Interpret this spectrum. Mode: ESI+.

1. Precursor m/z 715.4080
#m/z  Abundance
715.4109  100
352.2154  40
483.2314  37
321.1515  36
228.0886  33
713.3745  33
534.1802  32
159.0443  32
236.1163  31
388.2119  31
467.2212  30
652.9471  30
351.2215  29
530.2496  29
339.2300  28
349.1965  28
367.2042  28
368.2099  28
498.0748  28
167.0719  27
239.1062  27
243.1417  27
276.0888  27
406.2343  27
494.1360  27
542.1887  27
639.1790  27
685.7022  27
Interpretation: Best ion formula, uncertain: C31H64NaO16+. Another ion of the same compound would help confirm this. Retention 203 s.

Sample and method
Sample origin: Homo sapiens
Acquired on: maXis
Preparation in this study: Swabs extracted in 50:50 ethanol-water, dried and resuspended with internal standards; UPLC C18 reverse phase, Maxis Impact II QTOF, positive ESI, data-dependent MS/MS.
Clinical group: healthy
Material: skin swab, chest
Time: Week 9
Method: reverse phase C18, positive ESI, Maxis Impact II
Title: Lululemon clothes study
